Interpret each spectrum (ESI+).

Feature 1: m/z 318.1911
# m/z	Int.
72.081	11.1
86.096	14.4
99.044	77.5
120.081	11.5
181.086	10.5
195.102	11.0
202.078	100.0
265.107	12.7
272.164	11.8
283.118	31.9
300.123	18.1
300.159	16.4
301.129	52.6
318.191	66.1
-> Ion formula probably C15H28NO6+. This spectrum alone may not be enough to confirm it. Elutes at 220 s.

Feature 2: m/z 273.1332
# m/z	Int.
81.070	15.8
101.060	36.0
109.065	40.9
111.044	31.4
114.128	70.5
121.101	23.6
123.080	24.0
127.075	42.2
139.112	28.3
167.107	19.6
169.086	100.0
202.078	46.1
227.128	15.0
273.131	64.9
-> Neutral losses: CH2O2 to 227.128, C6H10O4 to 127.075. By mass alone: 169.086 C9H13O3+, 167.107 C10H15O2+, 139.112 C9H15O+, 127.075 C7H11O2+, 114.128 C7H16N+, 111.044 C6H7O2+, 109.065 C7H9O+, 101.060 C5H9O2+, 81.070 C6H9+. Elutes at 221 s.

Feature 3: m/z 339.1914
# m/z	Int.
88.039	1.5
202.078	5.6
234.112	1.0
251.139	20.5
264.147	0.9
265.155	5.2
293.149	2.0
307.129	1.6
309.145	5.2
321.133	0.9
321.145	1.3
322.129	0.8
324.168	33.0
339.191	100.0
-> Ion formula probably C17H27N2O5+. Confidence 0.79. Elutes at 222 s.
Fragment ions: 88.039 C3H6NO2+; 251.139 C13H19N2O3+ (loss of C4H8O2); 265.155 C14H21N2O3+ (loss of C3H6O2); 293.149 C15H21N2O4+ (loss of C2H6O); 309.145 C15H21N2O5+ (loss of C2H6); 324.168 C16H24N2O5+•; 339.191 C17H27N2O5+ (precursor)

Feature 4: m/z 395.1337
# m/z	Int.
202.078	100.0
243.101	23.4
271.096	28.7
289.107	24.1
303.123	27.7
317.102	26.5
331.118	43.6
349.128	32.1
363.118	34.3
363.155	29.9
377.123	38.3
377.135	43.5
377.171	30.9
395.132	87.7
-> Neutral losses: H2O to 377.123, CH2O2 to 349.128, CH2O2 + H2O to 331.118. Elutes at 223 s.

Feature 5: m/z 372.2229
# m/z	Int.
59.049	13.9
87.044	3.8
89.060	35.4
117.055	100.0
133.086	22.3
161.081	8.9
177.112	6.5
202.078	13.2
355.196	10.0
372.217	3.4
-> Likely COC(=O)COCCOCCOCCOCCOCCOCCO (C15H30O9, [M+NH4]+). Confidence 0.73. Elutes at 224 s.
Structure candidates for C15H30O9 [M+NH4]+, most likely first: COC(=O)COCCOCCOCCOCCOCCOCCO: 0.73; O=C(O)CCOCCOCCOCCOCCOCCOCCO: 0.05; other: 0.22
Fragment ions: 59.049 C3H7O+; 89.060 C4H9O2+; 117.055 C5H9O3+; 133.086 C6H13O3+; 161.081 C7H13O4+; 177.112 C8H17O4+; 355.196 C15H31O9+ (loss of NH3)

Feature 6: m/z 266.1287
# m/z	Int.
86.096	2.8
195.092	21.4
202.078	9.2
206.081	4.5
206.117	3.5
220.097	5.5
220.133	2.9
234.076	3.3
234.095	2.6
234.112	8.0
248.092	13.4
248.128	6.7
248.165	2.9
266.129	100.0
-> By mass alone: 86.096 C5H12N+. Elutes at 225 s.

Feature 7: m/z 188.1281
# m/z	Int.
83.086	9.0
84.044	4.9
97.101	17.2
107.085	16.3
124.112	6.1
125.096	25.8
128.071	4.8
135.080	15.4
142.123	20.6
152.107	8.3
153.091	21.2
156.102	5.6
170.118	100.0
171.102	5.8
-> [M+H]+ of C9H17NO3; best candidate, uncertain: 9-amino-9-oxononanoic acid, NC(=O)CCCCCCCC(=O)O. Confidence 0.52. Elutes at 225 s.
Structure candidates for C9H17NO3 [M+H]+, most likely first: 9-amino-9-oxononanoic acid, NC(=O)CCCCCCCC(=O)O: 0.52; 8-amino-7-oxononanoic acid, CC(N)C(=O)CCCCCC(=O)O: 0.07; 8-amino-2-methyl-8-oxooctanoic acid, CC(CCCCCC(N)=O)C(=O)O: 0.05; other: 0.36
Fragment ions: 83.086 C6H11+; 84.044 C4H6NO+; 97.101 C7H13+ (loss of C2H5NO3); 107.085 C8H11+ (loss of CH7NO3); 124.112 C8H14N+ (loss of CH2O2 + H2O); 125.096 C8H13O+ (loss of CH5NO2); 128.071 C6H10NO2+ (loss of C3H8O); 135.080 C9H11O+ (loss of 2 H2O + NH3); 142.123 C8H16NO+ (loss of CH2O2); 152.107 C9H14NO+ (loss of 2 H2O); 153.091 C9H13O2+ (loss of H2O + NH3); 156.102 C8H14NO2+ (loss of CH4O); 170.118 C9H16NO2+ (loss of H2O); 171.102 C9H15O3+ (loss of NH3)

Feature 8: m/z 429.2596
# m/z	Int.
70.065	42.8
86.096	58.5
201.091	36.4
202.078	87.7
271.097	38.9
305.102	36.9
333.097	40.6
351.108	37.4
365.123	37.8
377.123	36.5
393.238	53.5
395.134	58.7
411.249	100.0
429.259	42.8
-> Ion formula C21H37N2O7+; adduct and structure open. A better scan would help confirm this. Elutes at 226 s.

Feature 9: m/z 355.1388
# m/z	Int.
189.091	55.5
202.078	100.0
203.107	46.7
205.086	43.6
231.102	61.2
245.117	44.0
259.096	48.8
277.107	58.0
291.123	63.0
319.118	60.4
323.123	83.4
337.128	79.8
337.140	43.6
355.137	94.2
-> C17H23O8+; most likely C17H22O8 as [M+H]+. No structure assigned. A better scan would help confirm this. Confidence 0.74. Elutes at 227 s.
Structure candidates for C17H22O8 [M+H]+, most likely first: CC(=O)OCC1=C2C(=CC3(C)CCC(O)(O3)C(C)(O)CC2O)OC1=O: 0.24; other: 0.76
Fragment ions: 189.091 C12H13O2+; 203.107 C13H15O2+; 205.086 C12H13O3+; 231.102 C14H15O3+; 245.117 C15H17O3+; 259.096 C15H15O4+ (loss of C2H8O4); 277.107 C15H17O5+ (loss of C2H6O3); 291.123 C16H19O5+ (loss of CH2O2 + H2O); 319.118 C17H19O6+ (loss of 2 H2O); 337.128 C17H21O7+ (loss of H2O); 355.137 C17H23O8+ (precursor)

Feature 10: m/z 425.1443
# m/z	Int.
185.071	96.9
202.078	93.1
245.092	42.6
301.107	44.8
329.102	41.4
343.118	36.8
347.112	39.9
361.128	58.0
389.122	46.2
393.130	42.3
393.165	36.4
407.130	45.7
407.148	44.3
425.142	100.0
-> Ion formula probably C20H25O10+. Confidence 0.59. Elutes at 227 s.
Fragment ions: 301.107 C17H17O5+; 329.102 C18H17O6+ (loss of C2H8O4); 343.118 C19H19O6+ (loss of CH6O4); 347.112 C18H19O7+ (loss of C2H6O3); 361.128 C19H21O7+ (loss of CH2O2 + H2O); 389.122 C20H21O8+ (loss of 2 H2O); 425.142 C20H25O10+ (precursor)

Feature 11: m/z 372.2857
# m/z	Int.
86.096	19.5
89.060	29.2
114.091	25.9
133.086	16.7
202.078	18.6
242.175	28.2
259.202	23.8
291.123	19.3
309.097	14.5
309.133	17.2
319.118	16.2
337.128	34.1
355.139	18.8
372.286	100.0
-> Ion formula C19H38N3O4+; adduct and structure open. A better scan would help confirm this. Elutes at 229 s.

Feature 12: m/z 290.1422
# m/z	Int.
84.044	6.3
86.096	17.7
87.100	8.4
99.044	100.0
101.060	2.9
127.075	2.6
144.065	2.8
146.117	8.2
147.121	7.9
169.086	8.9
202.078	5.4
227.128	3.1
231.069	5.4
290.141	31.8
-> Ion formula probably C13H24NO4S+. Confidence 0.53. Elutes at 229 s.
Fragment ions: 84.044 C4H6NO+; 86.096 C5H12N+; 99.044 C5H7O2+; 146.117 C7H16NO2+; 147.121 C8H19S+; 169.086 C9H13O3+; 231.069 C10H15O4S+ (loss of C3H9N); 290.141 C13H24NO4S+ (precursor)

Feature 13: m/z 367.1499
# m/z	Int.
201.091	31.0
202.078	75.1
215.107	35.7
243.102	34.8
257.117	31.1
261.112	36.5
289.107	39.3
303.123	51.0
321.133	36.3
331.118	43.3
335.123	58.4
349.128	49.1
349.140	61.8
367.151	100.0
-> C17H23N2O7+; most likely C17H22N2O7 as [M+H]+. No structure assigned. A better scan would help confirm this. Confidence 0.76. Elutes at 230 s.
Fragment ions: 201.091 C13H13O2+; 215.107 C14H15O2+; 243.102 C15H15O3+; 257.117 C16H17O3+; 261.112 C15H17O4+; 289.107 C16H17O5+ (loss of CH6N2O2); 335.123 C16H19N2O6+ (loss of CH4O); 349.140 C17H21N2O6+ (loss of H2O); 367.151 C17H23N2O7+ (precursor)

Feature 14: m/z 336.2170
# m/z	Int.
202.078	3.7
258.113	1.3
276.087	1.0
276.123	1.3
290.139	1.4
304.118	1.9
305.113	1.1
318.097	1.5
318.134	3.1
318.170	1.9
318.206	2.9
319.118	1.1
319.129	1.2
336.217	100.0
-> Ion formula probably C19H30NO4+. A better scan would help confirm this. Elutes at 232 s.

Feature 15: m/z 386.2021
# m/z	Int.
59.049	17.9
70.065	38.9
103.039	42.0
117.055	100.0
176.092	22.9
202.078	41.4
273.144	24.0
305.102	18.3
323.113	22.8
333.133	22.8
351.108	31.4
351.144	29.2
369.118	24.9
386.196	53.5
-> By mass alone: 117.055 C5H9O3+, 103.039 C4H7O3+, 70.065 C4H8N+, 59.049 C3H7O+. Possible markers: 70.065 (proline immonium). Elutes at 232 s.

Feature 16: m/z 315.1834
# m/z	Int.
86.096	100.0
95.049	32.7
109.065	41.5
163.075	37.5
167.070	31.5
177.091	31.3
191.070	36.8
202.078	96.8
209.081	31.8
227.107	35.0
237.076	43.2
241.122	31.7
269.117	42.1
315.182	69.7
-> Likely calcium adduct ion: CaC13H29N3O3+. Confidence 0.53. Elutes at 232 s.

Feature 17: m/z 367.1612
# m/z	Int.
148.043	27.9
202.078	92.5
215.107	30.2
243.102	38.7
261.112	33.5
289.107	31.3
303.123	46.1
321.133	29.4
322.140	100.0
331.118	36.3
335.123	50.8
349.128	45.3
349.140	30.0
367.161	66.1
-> Neutral losses: CH3NO to 322.140. Elutes at 235 s.

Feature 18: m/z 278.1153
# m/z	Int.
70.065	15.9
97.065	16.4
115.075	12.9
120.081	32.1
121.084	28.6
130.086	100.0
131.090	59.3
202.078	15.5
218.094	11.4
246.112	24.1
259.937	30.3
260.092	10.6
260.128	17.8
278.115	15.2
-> Ion formula probably C12H21ClNO4+. A better scan would help confirm this. Elutes at 237 s.

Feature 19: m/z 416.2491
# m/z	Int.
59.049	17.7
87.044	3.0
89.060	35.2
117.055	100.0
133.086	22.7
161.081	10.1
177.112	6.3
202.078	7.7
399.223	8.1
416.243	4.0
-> Tentatively COC(=O)COCCOCCOCCOCCOCCOCCOCCO or a related isomer (C17H34O10, [M+NH4]+). Confidence 0.52. Elutes at 237 s.
Structure candidates for C17H34O10 [M+NH4]+, most likely first: COC(=O)COCCOCCOCCOCCOCCOCCOCCO: 0.38; other: 0.62
Fragment ions: 59.049 C3H7O+; 89.060 C4H9O2+; 117.055 C5H9O3+; 133.086 C6H13O3+; 161.081 C7H13O4+; 177.112 C8H17O4+; 399.223 C17H35O10+ (loss of NH3)

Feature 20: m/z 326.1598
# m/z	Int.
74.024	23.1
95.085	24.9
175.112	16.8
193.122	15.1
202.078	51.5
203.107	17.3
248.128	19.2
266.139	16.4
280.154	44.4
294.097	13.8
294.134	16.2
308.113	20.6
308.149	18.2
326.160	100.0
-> Ion formula C16H24NO6+; adduct and structure open. Confidence 1.00. Elutes at 240 s.
Fragment ions: 74.024 C2H4NO2+; 95.085 C7H11+; 175.112 C12H15O+; 193.122 C12H17O2+; 203.107 C13H15O2+; 248.128 C14H18NO3+ (loss of C2H6O3); 266.139 C14H20NO4+ (loss of C2H4O2); 280.154 C15H22NO4+ (loss of CH2O2); 294.134 C15H20NO5+ (loss of CH4O); 308.149 C16H22NO5+ (loss of H2O); 326.160 C16H24NO6+ (precursor)

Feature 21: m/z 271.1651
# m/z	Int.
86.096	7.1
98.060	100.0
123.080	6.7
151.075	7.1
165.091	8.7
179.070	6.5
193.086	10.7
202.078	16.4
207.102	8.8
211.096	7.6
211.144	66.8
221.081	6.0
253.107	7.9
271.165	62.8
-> Ion formula probably C13H23N2O4+. Confidence 0.82. Elutes at 241 s.
Fragment ions: 86.096 C5H12N+; 98.060 C5H8NO+; 151.075 C9H11O2+; 165.091 C10H13O2+; 179.070 C10H11O3+ (loss of C3H12N2O); 193.086 C11H13O3+ (loss of C2H10N2O); 207.102 C12H15O3+ (loss of CH8N2O); 211.096 C11H15O4+ (loss of C2H8N2); 211.144 C11H19N2O2+ (loss of C2H4O2); 271.165 C13H23N2O4+ (precursor)

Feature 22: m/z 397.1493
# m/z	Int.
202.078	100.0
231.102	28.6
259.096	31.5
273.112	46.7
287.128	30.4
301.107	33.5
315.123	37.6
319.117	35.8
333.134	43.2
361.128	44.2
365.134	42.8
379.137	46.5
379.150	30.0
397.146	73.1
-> Neutral losses: 2 H2O to 361.128, CH2O2 + H2O to 333.134. Elutes at 241 s.

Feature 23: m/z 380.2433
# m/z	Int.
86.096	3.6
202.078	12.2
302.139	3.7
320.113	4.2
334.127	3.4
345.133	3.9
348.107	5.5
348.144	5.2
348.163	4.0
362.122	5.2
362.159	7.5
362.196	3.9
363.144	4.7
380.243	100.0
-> Ion formula probably C21H34NO5+. This ion alone may not settle the call. Elutes at 243 s.

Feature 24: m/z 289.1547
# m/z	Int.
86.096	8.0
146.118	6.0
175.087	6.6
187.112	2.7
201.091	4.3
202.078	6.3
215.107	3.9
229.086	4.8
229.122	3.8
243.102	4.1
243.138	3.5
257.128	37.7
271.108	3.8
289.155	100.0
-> C16H21N2O3+; most likely C16H20N2O3 as [M+H]+. No structure assigned. Confidence 0.75. Elutes at 244 s.
Structure candidates for C16H20N2O3 [M+H]+, most likely first: COC(=O)c1ccc(C)cc1C1=NC(C)(C(C)C)C(=O)N1: 0.06; Imazamethabenz methyl (meta), COC(=O)c1cc(C)ccc1C1=NC(C)(C(C)C)C(=O)N1: 0.04; other: 0.90
Fragment ions: 86.096 C5H12N+; 146.118 C7H16NO2+; 175.087 C10H11N2O+; 187.112 C13H15O+; 201.091 C13H13O2+ (loss of C3H8N2O); 215.107 C14H15O2+ (loss of C2H6N2O); 229.086 C14H13O3+ (loss of C2H8N2); 229.122 C15H17O2+ (loss of CH4N2O); 243.102 C15H15O3+ (loss of CH6N2); 257.128 C15H17N2O2+ (loss of CH4O); 289.155 C16H21N2O3+ (precursor)

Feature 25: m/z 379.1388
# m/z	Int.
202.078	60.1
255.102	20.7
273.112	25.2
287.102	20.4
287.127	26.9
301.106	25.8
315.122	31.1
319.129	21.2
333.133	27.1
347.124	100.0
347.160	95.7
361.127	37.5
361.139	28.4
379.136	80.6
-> C19H23O8+; most likely C19H22O8 as [M+H]+. No structure assigned. Confidence 0.84. Elutes at 244 s.
Fragment ions: 255.102 C16H15O3+; 273.112 C16H17O4+; 287.127 C17H19O4+ (loss of C2H4O4); 301.106 C17H17O5+ (loss of C2H6O3); 315.122 C18H19O5+ (loss of CH2O2 + H2O); 333.133 C18H21O6+ (loss of CH2O2); 361.127 C19H21O7+ (loss of H2O); 379.136 C19H23O8+ (precursor)

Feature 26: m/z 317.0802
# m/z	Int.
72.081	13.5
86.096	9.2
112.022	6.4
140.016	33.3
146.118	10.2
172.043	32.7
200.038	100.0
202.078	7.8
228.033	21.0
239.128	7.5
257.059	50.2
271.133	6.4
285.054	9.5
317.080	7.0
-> C12H17N2O6S+; most likely C12H16N2O6S as [M+H]+. No structure assigned. Class: Carboxylic acids and derivatives. Confidence 0.87. Elutes at 247 s.
Fragment ions: 72.081 C4H10N+; 86.096 C5H12N+; 112.022 C5H6NS+; 140.016 C6H6NOS+; 172.043 C7H10NO2S+; 200.038 C8H10NO3S+; 228.033 C9H10NO4S+ (loss of C3H7NO2); 257.059 C10H13N2O4S+ (loss of C2H4O2); 285.054 C11H13N2O5S+ (loss of CH4O); 317.080 C12H17N2O6S+ (precursor)

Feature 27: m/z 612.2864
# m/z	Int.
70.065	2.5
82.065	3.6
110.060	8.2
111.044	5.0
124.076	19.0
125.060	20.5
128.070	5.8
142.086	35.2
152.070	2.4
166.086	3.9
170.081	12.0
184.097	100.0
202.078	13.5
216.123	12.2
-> Ion formula probably C26H46NO15+. Class: Organooxygen compounds. Confidence 0.78. Elutes at 247 s.
Fragment ions: 110.060 C6H8NO+; 111.044 C6H7O2+; 124.076 C7H10NO+; 125.060 C7H9O2+; 128.070 C6H10NO2+; 142.086 C7H12NO2+; 170.081 C8H12NO3+; 184.097 C9H14NO3+; 216.123 C10H18NO4+

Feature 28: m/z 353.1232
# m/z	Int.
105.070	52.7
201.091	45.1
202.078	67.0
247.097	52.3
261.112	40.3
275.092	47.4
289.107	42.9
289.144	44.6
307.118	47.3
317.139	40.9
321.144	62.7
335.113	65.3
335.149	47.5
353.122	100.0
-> C17H21O8+; most likely C17H20O8 as [M+H]+. No structure assigned. Confidence 0.89. Elutes at 248 s.
Fragment ions: 105.070 C8H9+; 201.091 C13H13O2+; 247.097 C14H15O4+; 261.112 C15H17O4+ (loss of C2H4O4); 275.092 C15H15O5+ (loss of C2H6O3); 289.107 C16H17O5+ (loss of CH2O2 + H2O); 307.118 C16H19O6+ (loss of CH2O2); 335.113 C17H19O7+ (loss of H2O); 353.122 C17H21O8+ (precursor)

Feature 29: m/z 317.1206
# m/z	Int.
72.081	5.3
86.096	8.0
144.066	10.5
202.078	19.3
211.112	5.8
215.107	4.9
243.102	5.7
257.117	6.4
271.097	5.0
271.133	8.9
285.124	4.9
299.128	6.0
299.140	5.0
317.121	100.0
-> By mass alone: 144.066 C6H10NO3+, 86.096 C5H12N+, 72.081 C4H10N+. Possible markers: 86.096 (leucine or isoleucine immonium). Elutes at 249 s.

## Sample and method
Source given for the study: environmental samples
Extract: PPL solid-phase extraction
Method: laboratory 19
Material: algae extract 15% in marine DOM
Study: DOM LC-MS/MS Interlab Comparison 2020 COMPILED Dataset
